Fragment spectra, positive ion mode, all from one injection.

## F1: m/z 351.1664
205.098 48 C11H13N2O2+ loss of C5H10N2O3
177.103 423 C10H13N2O+ loss of C6H10N2O4
147.077 999 C5H11N2O3+
130.050 767 C5H8NO3+
129.103 39
120.081 525 C8H10N+
101.072 101 C4H9N2O+
86.097 144 C5H12N+
86.061 43 C4H8NO+
84.082 36
84.045 169 C4H6NO+
72.082 44 C4H10N+
70.066 98 C4H8N+
Annotation: [M+H]+ of C16H22N4O5; probably Gly-Phe-Gln, NCC(=O)NC(Cc1ccccc1)C(=O)NC(CCC(N)=O)C(=O)O or a near isomer. Class: Carboxylic acids and derivatives. Eluted at 1.2 min.
Chance of each structure for C16H22N4O5 [M+H]+: Gly-Phe-Gln, NCC(=O)NC(Cc1ccccc1)C(=O)NC(CCC(N)=O)C(=O)O (0.76); other (0.24)

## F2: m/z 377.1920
359.182 259 C16H27N2O7+ loss of H2O
341.172 929 C16H25N2O6+ loss of 2 H2O
323.161 99 C16H23N2O5+ loss of 3 H2O
293.150 999 C15H21N2O4+ loss of CH8O4
216.124 954 C10H18NO4+ loss of C6H11NO4
215.140 278 C10H19N2O3+ loss of C6H10O5
201.124 83 C9H17N2O3+ loss of C7H12O5
198.113 178 C10H16NO3+ loss of C6H13NO5
180.102 96 C10H14NO2+ loss of C6H15NO6
150.092 284 C9H12NO+
132.102 86 C6H14NO2+
129.103 172 C6H13N2O+
116.071 436 C5H10NO2+
115.087 124 C5H11N2O+
86.097 290 C5H12N+
84.082 198 C5H10N+
72.082 322 C4H10N+
70.066 615 C4H8N+
Annotation: Likely formula C16H28N2O8 ([M+H]+, ion C16H29N2O8+). Class: Carboxylic acids and derivatives. Eluted at 1.2 min.
Chance of each structure for C16H28N2O8 [M+H]+: CC(C)C(NCC(=O)C(O)C(O)C(O)CO)C(=O)N1CCCC1C(=O)O (in silico) (0.09); CC(C)C(NCC1(O)OC(CO)C(O)C1O)C(=O)N1CCCC1C(=O)O (in silico) (0.05); other (0.86)

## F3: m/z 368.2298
368.230 157 C17H30N5O4+ precursor
269.161 396 C12H21N4O3+ loss of C5H9NO
255.146 63 C11H19N4O3+ loss of C6H11NO
251.151 145 C12H19N4O2+ loss of C5H11NO2
237.135 759 C11H17N4O2+ loss of C6H13NO2
223.156 89 C11H19N4O+ loss of C6H11NO3
220.109 341 C11H14N3O2+ loss of C6H16N2O2
209.140 185 C10H17N4O+ loss of C7H13NO3
166.062 497 C7H8N3O2+
164.119 122 C9H14N3+
156.077 92 C6H10N3O2+
138.067 61 C6H8N3O+
120.081 44 C8H10N+
110.072 999 C5H8N3+
86.097 30
86.061 38
72.082 112 C4H10N+
70.066 48 C4H8N+
Annotation: Tentatively CC(C)CC(NC(=O)C(Cc1cnc[nH]1)NC(=O)C(N)C(C)C)C(=O)O or a related isomer (C17H29N5O4, [M+H]+). Class: Polypeptides. Eluted at 1.3 min.
Chance of each structure for C17H29N5O4 [M+H]+: CCC(C)C(NC(=O)C(Cc1cnc[nH]1)NC(=O)C(N)C(C)C)C(=O)O (0.12); CC(C)CC(NC(=O)C(Cc1cnc[nH]1)NC(=O)C(N)C(C)C)C(=O)O (0.12); other (0.76)

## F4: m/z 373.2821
373.281 126 C18H37N4O4+ precursor
260.125 33
245.186 35
242.187 68 C12H24N3O2+ loss of C6H13NO2
224.176 29
203.103 65 C8H15N2O4+ loss of C10H22N2
197.165 111 C11H21N2O+ loss of C7H16N2O3
171.077 34
147.077 54 C5H11N2O3+
130.050 30
129.103 999 C6H13N2O+
127.087 27
101.108 51 C5H13N2+
86.097 287 C5H12N+
86.061 50 C4H8NO+
84.082 581 C5H10N+
72.082 25
70.066 121 C4H8N+
Annotation: Tentatively Leu-Lys-Leu, CC(C)CC(N)C(=O)NC(CCCCN)C(=O)NC(CC(C)C)C(=O)O or a related isomer (C18H36N4O4, [M+H]+). Class: Polypeptides. Eluted at 1.3 min.

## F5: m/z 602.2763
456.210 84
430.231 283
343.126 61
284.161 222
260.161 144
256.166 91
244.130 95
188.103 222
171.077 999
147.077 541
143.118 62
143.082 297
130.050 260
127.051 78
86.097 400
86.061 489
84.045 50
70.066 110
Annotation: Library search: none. Formula: undetermined. By mass alone: 171.077 C7H11N2O3+, 147.077 C5H11N2O3+, 143.118 C7H15N2O+, 143.082 C6H11N2O2+, 130.050 C5H8NO3+, 127.051 C5H7N2O2+, 86.097 C5H12N+, 86.061 C4H8NO+. Possible markers: 86.097 (leucine or isoleucine immonium). Eluted at 1.3 min.

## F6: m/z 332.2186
243.134 33
227.176 43 C12H23N2O2+ loss of C3H7NO3
213.160 125 C11H21N2O2+ loss of C4H9NO3
201.124 33
201.087 98 C8H13N2O4+ loss of C7H17NO
199.181 160 C11H23N2O+ loss of C4H7NO4
187.108 33
185.165 387 C10H21N2O+ loss of C5H9NO4
173.093 172 C7H13N2O3+ loss of C8H17NO2
157.134 38
155.082 74 C7H11N2O2+ loss of C8H19NO3
132.102 46 C6H14NO2+
102.056 111 C4H8NO2+
89.072 34
86.097 999 C5H12N+
84.045 39
72.082 348 C4H10N+
70.066 76 C4H8N+
Annotation: Likely formula C15H29N3O5 ([M+H]+, ion C15H30N3O5+). Class: Polypeptides. Eluted at 1.3 min.
Chance of each structure for C15H29N3O5 [M+H]+: Ile-Ile-Ser, CCC(C)C(N)C(=O)NC(C(=O)NC(CO)C(=O)O)C(C)CC (0.09); Ile-Leu-Ser, CCC(C)C(N)C(=O)NC(CC(C)C)C(=O)NC(CO)C(=O)O (0.08); Leu-Ile-Ser, CCC(C)C(NC(=O)C(N)CC(C)C)C(=O)NC(CO)C(=O)O (0.07); Leu-Leu-Ser, CC(C)CC(N)C(=O)NC(CC(C)C)C(=O)NC(CO)C(=O)O (0.05); other (0.71)

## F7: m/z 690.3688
249.072 94 C8H13N2O7+
224.176 44 C12H22N3O+
214.192 39
201.124 95 C9H17N2O3+
197.165 116 C11H21N2O+
197.129 37
185.129 78 C9H17N2O2+
183.150 42 C10H19N2O+
173.129 396 C8H17N2O2+
167.118 52 C9H15N2O+
134.045 31
129.103 624 C6H13N2O+
101.108 75 C5H13N2+
101.072 37
86.097 116 C5H12N+
84.082 999 C5H10N+
72.082 90 C4H10N+
70.066 49 C4H8N+
Annotation: Tentative composition C29H52N7O12+. Eluted at 1.3 min.

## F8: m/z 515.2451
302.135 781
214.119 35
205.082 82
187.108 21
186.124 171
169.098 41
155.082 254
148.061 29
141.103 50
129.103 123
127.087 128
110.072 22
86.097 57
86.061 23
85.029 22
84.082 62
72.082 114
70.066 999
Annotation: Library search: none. Formula: undetermined. By mass alone: 155.082 C7H11N2O2+, 141.103 C7H13N2O+, 129.103 C6H13N2O+, 127.087 C6H11N2O+, 86.097 C5H12N+, 84.082 C5H10N+, 72.082 C4H10N+. Eluted at 1.3 min.

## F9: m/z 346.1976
229.119 223 C10H17N2O4+ loss of C5H11NO2
211.108 113 C10H15N2O3+ loss of C5H13NO3
201.124 634 C9H17N2O3+ loss of C6H11NO3
183.113 653 C9H15N2O2+ loss of C6H13NO4
156.102 67 C8H14NO2+ loss of C7H14N2O4
155.118 40 C8H15N2O+ loss of C7H13NO5
152.057 95
138.092 62 C8H12NO+
129.103 37
120.081 51 C8H10N+
118.087 669 C5H12NO2+
102.056 133 C4H8NO2+
86.097 105 C5H12N+
84.082 50 C5H10N+
84.045 104 C4H6NO+
72.082 999 C4H10N+
70.066 76 C4H8N+
55.055 31
Annotation: Tentatively Glu-Val-Val, CC(C)C(NC(=O)C(NC(=O)C(N)CCC(=O)O)C(C)C)C(=O)O or a related isomer (C15H27N3O6, [M+H]+). Class: Polypeptides. Eluted at 1.3 min.
Chance of each structure for C15H27N3O6 [M+H]+: Glu-Val-Val, CC(C)C(NC(=O)C(NC(=O)C(N)CCC(=O)O)C(C)C)C(=O)O (0.59); other (0.41)

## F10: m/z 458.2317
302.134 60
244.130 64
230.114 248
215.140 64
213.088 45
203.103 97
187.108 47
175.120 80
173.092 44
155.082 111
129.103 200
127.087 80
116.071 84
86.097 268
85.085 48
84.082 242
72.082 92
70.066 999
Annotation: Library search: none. Formula: undetermined. By mass alone: 155.082 C7H11N2O2+, 129.103 C6H13N2O+, 127.087 C6H11N2O+, 116.071 C5H10NO2+, 86.097 C5H12N+, 84.082 C5H10N+. Possible markers: 86.097 (leucine or isoleucine immonium), 84.082 (lysine or pipecolate immonium). Eluted at 1.3 min.

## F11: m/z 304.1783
304.178 959 C15H22N5O2+ precursor
287.151 161 C15H19N4O2+ loss of NH3
245.129 999 C14H17N2O2+ loss of CH5N3
244.145 60 C14H18N3O+ loss of CH4N2O
217.134 288 C13H17N2O+ loss of C2H5N3O
200.107 51 C13H14NO+ loss of C2H8N4O
173.093 95
145.098 128 C6H13N2O2+ loss of C9H9N3
145.061 39
132.102 96 C6H14NO2+ loss of C9H8N4
120.081 58 C8H10N+ loss of C7H12N4O2
100.076 64 C5H10NO+
98.061 107 C5H8NO+
86.097 239 C5H12N+
74.061 55 C3H8NO+
72.082 90 C4H10N+
70.066 70 C4H8N+
60.057 41
Annotation: Tentative composition C15H22N5O2+. Eluted at 1.4 min.
Chance of each structure for C15H21N5O2 [M+H]+: N=C(N)NCCCC1NC(=O)C(Cc2ccccc2)NC1=O (0.18); other (0.82)

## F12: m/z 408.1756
408.178 94 C19H26N3O7+ precursor
261.124 84 C14H17N2O3+ loss of C5H9NO4
245.114 899 C10H17N2O5+ loss of C9H9NO2
233.129 133 C13H17N2O2+ loss of C6H9NO5
227.103 20
148.061 55 C5H10NO4+
147.044 28
136.076 331 C8H10NO+
129.103 70 C6H13N2O+
98.061 20
86.097 57 C5H12N+
84.082 76 C5H10N+
84.045 25
72.082 50 C4H10N+
70.066 999 C4H8N+
Annotation: [M+H]+ of C19H25N3O7; probably Tyr-Pro-Glu, NC(Cc1ccc(O)cc1)C(=O)N1CCCC1C(=O)NC(CCC(=O)O)C(=O)O or a near isomer. Eluted at 1.4 min.
Chance of each structure for C19H25N3O7 [M+H]+: Tyr-Pro-Glu, NC(Cc1ccc(O)cc1)C(=O)N1CCCC1C(=O)NC(CCC(=O)O)C(=O)O (0.77); other (0.23)

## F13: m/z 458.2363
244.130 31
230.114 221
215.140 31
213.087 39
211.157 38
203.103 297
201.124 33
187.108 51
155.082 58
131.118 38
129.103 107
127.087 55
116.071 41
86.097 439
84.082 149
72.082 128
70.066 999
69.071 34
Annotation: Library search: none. Formula: undetermined. By mass alone: 155.082 C7H11N2O2+, 129.103 C6H13N2O+, 127.087 C6H11N2O+, 86.097 C5H12N+, 84.082 C5H10N+, 72.082 C4H10N+. Possible markers: 86.097 (leucine or isoleucine immonium). Eluted at 1.4 min.

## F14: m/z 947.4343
274.104 61 C10H16N3O6+
268.130 122 C12H18N3O4+
250.119 93 C12H16N3O3+
227.104 63
217.119 283 C9H17N2O4+
199.108 235 C9H15N2O3+
198.088 162 C8H12N3O3+
187.072 137 C7H11N2O4+
181.098 159 C9H13N2O2+
171.113 314 C8H15N2O2+
171.077 105 C7H11N2O3+
170.045 62 C7H8NO4+
159.077 71 C6H11N2O3+
153.066 64 C7H9N2O2+
141.066 78 C6H9N2O2+
102.056 75 C4H8NO2+
74.061 69 C3H8NO+
70.066 999 C4H8N+
Annotation: Tentative composition C38H63N10O18+. Eluted at 1.4 min.

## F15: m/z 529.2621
373.173 564 C15H25N4O7+ loss of C7H12N2O2
284.125 238 C12H18N3O5+
276.120 47 C10H18N3O6+
256.130 48 C11H18N3O4+
244.130 39
219.098 37
201.088 207 C8H13N2O4+
187.108 88 C8H15N2O3+
187.072 130 C7H11N2O4+
159.077 61 C6H11N2O3+
155.082 419 C7H11N2O2+
129.103 104 C6H13N2O+
127.087 159 C6H11N2O+
102.056 44 C4H8NO2+
90.056 35
86.097 37
72.082 70 C4H10N+
70.066 999 C4H8N+
Annotation: Likely formula C22H36N6O9 ([M+H]+, ion C22H37N6O9+). Eluted at 1.4 min.

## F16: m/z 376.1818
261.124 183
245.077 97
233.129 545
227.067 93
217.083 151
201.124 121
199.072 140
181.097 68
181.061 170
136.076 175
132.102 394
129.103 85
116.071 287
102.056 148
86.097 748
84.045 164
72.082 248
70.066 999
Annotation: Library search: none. Formula: undetermined. By mass alone: 136.076 C8H10NO+, 132.102 C6H14NO2+, 129.103 C6H13N2O+, 116.071 C5H10NO2+, 102.056 C4H8NO2+, 86.097 C5H12N+, 84.045 C4H6NO+. Possible markers: 136.076 (tyrosine immonium), 86.097 (leucine or isoleucine immonium), 84.045 (glutamate or glutamine fragment). Eluted at 1.4 min.

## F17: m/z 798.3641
454.231 179
357.178 130
284.125 78 C12H18N3O5+
268.130 100 C12H18N3O4+
244.130 121 C10H18N3O4+
211.109 61 C10H15N2O3+
187.108 452 C8H15N2O3+
187.072 77
173.093 56 C7H13N2O3+
172.108 60 C7H14N3O2+
171.077 102 C7H11N2O3+
159.077 101 C6H11N2O3+
155.082 329 C7H11N2O2+
142.050 60 C6H8NO3+
141.066 71 C6H9N2O2+
127.087 458 C6H11N2O+
86.061 107 C4H8NO+
70.066 999 C4H8N+
Annotation: Tentative composition C33H52N9O14+. Eluted at 1.5 min.

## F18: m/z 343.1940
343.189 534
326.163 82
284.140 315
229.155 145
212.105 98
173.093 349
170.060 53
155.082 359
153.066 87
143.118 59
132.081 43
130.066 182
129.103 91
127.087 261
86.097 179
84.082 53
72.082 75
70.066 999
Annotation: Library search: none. Formula: undetermined. By mass alone: 173.093 C7H13N2O3+, 143.118 C7H15N2O+, 130.066 C9H8N+, 129.103 C6H13N2O+, 127.087 C6H11N2O+, 86.097 C5H12N+, 84.082 C5H10N+. Possible markers: 130.066 (indole methylene), 86.097 (leucine or isoleucine immonium). Eluted at 1.5 min.

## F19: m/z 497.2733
497.273 97 C22H37N6O7+ precursor
311.172 95 C14H23N4O4+ loss of C8H14N2O3
283.177 48
254.150 83 C12H20N3O3+
244.130 381 C10H18N3O4+
236.140 128 C12H18N3O2+
226.155 54 C11H20N3O2+
226.120 43 C10H16N3O3+
212.104 57 C9H14N3O3+
187.108 695 C8H15N2O3+
169.134 136 C9H17N2O+
155.082 851 C7H11N2O2+
127.087 999 C6H11N2O+
110.072 103 C5H8N3+
86.097 49 C5H12N+
84.082 48 C5H10N+
72.082 196 C4H10N+
70.066 919 C4H8N+
Annotation: Tentatively CC(NC(=O)C1CCCN1C(=O)CNC(=O)C(NC(=O)C1CCCN1C(=O)CN)C(C)C)C(=O)O or a related isomer (C22H36N6O7, [M+H]+). Class: Polypeptides. Eluted at 1.5 min.
Chance of each structure for C22H36N6O7 [M+H]+: CC(NC(=O)C1CCCN1C(=O)CNC(=O)C(NC(=O)C1CCCN1C(=O)CN)C(C)C)C(=O)O (0.69); other (0.31)

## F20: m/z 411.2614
213.124 999 C10H17N2O3+ loss of C10H18N2O2
199.145 27
171.150 76 C9H19N2O+
116.071 174 C5H10NO2+
72.082 116 C4H10N+
70.066 455 C4H8N+
Annotation: [M+H]+ of C20H34N4O5; probably CC(C)C(N)C(=O)NC(C(=O)N1CCCC1C(=O)N1CCCC1C(=O)O)C(C)C or a near isomer. Class: Polypeptides. Eluted at 1.6 min.
Chance of each structure for C20H34N4O5 [M+H]+: CC(C)C(N)C(=O)NC(C(=O)N1CCCC1C(=O)N1CCCC1C(=O)O)C(C)C (0.76); other (0.24)

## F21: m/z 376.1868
279.134 65 C14H19N2O4+ loss of C5H7NO
261.124 220 C14H17N2O3+ loss of C5H9NO2
245.077 76
233.129 639 C13H17N2O2+ loss of C6H9NO3
217.082 145 C8H13N2O5+ loss of C11H13N
201.124 20
199.072 34
181.061 64 C8H9N2O3+ loss of C11H17NO2
136.076 219 C8H10NO+
132.102 33
116.071 222 C5H10NO2+
102.056 53 C4H8NO2+
88.040 25
86.097 100 C5H12N+
84.045 51 C4H6NO+
72.082 28
70.066 999 C4H8N+
Annotation: Tentatively Pro-Tyr-Pro, O=C(NC(Cc1ccc(O)cc1)C(=O)N1CCCC1C(=O)O)C1CCCN1 or a related isomer (C19H25N3O5, [M+H]+). Eluted at 1.6 min.
Chance of each structure for C19H25N3O5 [M+H]+: Pro-Tyr-Pro, O=C(NC(Cc1ccc(O)cc1)C(=O)N1CCCC1C(=O)O)C1CCCN1 (0.67); other (0.33)

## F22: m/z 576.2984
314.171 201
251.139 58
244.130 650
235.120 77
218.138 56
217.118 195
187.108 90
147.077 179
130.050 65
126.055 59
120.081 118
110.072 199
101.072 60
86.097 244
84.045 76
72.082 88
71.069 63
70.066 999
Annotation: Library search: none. Formula: undetermined. By mass alone: 147.077 C5H11N2O3+, 130.050 C5H8NO3+, 126.055 C6H8NO2+, 120.081 C8H10N+, 110.072 C5H8N3+, 101.072 C4H9N2O+, 86.097 C5H12N+, 84.045 C4H6NO+. Possible markers: 110.072 (histidine immonium), 86.097 (leucine or isoleucine immonium). Eluted at 1.6 min.

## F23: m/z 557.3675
442.303 333 C21H40N5O5+ loss of C5H9NO2
369.251 203 C18H33N4O4+ loss of C8H16N2O3
341.256 130 C17H33N4O3+
329.219 365 C15H29N4O4+
311.208 187
256.166 204 C12H22N3O3+
230.150 605 C10H20N3O3+
229.155 104 C11H21N2O3+
213.160 93 C11H21N2O2+
212.140 101 C10H18N3O2+
210.161 100 C11H20N3O+
185.165 190 C10H21N2O+
129.103 999 C6H13N2O+
116.071 354 C5H10NO2+
86.097 221 C5H12N+
84.082 758 C5H10N+
84.045 99 C4H6NO+
72.082 147 C4H10N+
Annotation: Tentatively CCC(C)C(NC(=O)C(NC(=O)C(CCCCN)NC(=O)C(N)C(C)O)C(C)C)C(=O)N1CCCC1C(=O)O or a related isomer (C26H48N6O7, [M+H]+). Eluted at 1.6 min.
Chance of each structure for C26H48N6O7 [M+H]+: CCC(C)C(NC(=O)C(NC(=O)C(CCCCN)NC(=O)C(N)C(C)O)C(C)C)C(=O)N1CCCC1C(=O)O (0.14); other (0.86)

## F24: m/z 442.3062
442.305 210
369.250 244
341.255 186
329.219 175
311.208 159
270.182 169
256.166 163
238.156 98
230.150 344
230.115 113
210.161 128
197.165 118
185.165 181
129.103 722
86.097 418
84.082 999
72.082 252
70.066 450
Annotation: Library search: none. Formula: undetermined. By mass alone: 129.103 C6H13N2O+, 86.097 C5H12N+, 84.082 C5H10N+. Possible markers: 86.097 (leucine or isoleucine immonium), 84.082 (lysine or pipecolate immonium). Eluted at 1.6 min.

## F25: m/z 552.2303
203.103 999 C8H15N2O4+
187.072 36
185.092 21
159.077 63 C6H11N2O3+
136.076 713 C8H10NO+
70.066 613 C4H8N+
Annotation: Tentatively CC(NC(=O)C(N)CC(=O)O)C(=O)NC(Cc1ccc(O)cc1)C(=O)N1CCCC1C(=O)NC(CO)C(=O)O or a related isomer (C24H33N5O10, [M+H]+). Class: Polypeptides. Eluted at 1.6 min.
Chance of each structure for C24H33N5O10 [M+H]+: CC(NC(=O)C(N)CC(=O)O)C(=O)NC(Cc1ccc(O)cc1)C(=O)N1CCCC1C(=O)NC(CO)C(=O)O (0.24); NCC(=O)NC(CCC(=O)O)C(=O)NC(Cc1ccc(O)cc1)C(=O)N1CCCC1C(=O)NC(CO)C(=O)O (in silico) (0.03); other (0.73)

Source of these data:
Source: Bifidobacterium longum
Acquired on: Q Exactive
Run details: strain: ATCC 15697; method: C18 reverse phase, positive ESI, Q Exactive; treatment: chemical mixture added; time: 6 h; extract: methanol-water 1:1
Project: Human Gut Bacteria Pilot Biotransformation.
